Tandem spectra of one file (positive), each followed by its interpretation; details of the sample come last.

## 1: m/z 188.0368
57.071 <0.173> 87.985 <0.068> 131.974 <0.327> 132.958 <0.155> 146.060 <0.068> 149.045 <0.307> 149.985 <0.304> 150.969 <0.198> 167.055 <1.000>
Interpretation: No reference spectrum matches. No formula scored well. Neutral losses: C4H8 to 131.974. Small ions: 57.071 C4H9+. Retention time: 17.0 min.

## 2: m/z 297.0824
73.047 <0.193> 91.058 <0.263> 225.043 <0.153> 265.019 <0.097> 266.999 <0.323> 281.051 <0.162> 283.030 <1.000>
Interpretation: Likely iron adduct ion: FeC10H25O4S+. (p = 0.68). Retention time: 17.0 min.

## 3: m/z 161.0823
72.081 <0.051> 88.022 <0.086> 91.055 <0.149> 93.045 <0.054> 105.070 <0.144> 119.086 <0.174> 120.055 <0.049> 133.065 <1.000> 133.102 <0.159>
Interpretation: Best ion formula, uncertain: C8H9N4+. Retention time: 17.1 min.

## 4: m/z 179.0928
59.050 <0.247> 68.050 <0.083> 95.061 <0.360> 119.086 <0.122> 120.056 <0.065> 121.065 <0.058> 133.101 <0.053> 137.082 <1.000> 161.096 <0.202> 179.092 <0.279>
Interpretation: C8H11N4O+; most likely C8H10N4O as [M+H]+. No structure assigned. (p = 0.88). Retention time: 17.1 min.
Peaks: 179.092 precursor; 137.082 C6H9N4+ (loss of C2H2O); 120.056 C6H6N3+ (loss of C2H5NO); 95.061 C5H7N2+ (loss of C3H4N2O); 68.050 C4H6N+; 59.050 C3H7O+

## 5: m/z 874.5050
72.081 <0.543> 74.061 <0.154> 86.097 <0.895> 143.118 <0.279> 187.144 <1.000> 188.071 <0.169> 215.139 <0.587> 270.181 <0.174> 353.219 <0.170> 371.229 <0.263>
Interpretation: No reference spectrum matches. No formula scored well. Small ions: 86.097 C5H12N+, 74.061 C3H8NO+, 72.081 C4H10N+. Retention time: 17.2 min.

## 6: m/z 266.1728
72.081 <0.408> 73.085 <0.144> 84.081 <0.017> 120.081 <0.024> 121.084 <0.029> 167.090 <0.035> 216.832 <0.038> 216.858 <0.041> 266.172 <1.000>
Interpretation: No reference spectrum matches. No formula scored well. Small ions: 72.081 C4H10N+. Retention time: 17.2 min.

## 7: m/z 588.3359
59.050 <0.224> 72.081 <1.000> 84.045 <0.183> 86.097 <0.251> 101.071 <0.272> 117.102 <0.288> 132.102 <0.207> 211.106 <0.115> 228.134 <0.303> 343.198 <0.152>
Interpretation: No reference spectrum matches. No formula scored well. Small ions: 117.102 C5H13N2O+, 101.071 C4H9N2O+, 86.097 C5H12N+, 84.045 C4H6NO+, 72.081 C4H10N+, 59.050 C3H7O+. Retention time: 17.2 min.

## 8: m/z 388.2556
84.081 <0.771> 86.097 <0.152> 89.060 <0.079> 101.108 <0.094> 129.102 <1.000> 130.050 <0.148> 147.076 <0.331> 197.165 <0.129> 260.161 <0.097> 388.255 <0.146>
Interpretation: C17H34N5O5+; most likely C17H33N5O5 as [M+H]+. No structure assigned. (p = 0.99). Retention time: 17.2 min.
Chance of each structure for C17H33N5O5 [M+H]+: Lys-Leu-Gln, CC(C)CC(NC(=O)C(N)CCCCN)C(=O)NC(CCC(N)=O)C(=O)O: 0.14; Lys-Ile-Gln, CCC(C)C(NC(=O)C(N)CCCCN)C(=O)NC(CCC(N)=O)C(=O)O: 0.04; something else: 0.82
Peaks: 388.255 precursor; 260.161 C11H22N3O4+; 197.165 C11H21N2O+; 147.076 C5H11N2O3+; 130.050 C5H8NO3+; 129.102 C6H13N2O+; 101.108 C5H13N2+; 86.097 C5H12N+; 84.081 C5H10N+

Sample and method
MS platform: Q Exactive HF
Study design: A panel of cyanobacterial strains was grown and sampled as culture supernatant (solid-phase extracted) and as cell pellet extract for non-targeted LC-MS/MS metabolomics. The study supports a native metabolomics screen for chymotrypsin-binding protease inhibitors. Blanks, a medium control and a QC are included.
Run type: blank
Method: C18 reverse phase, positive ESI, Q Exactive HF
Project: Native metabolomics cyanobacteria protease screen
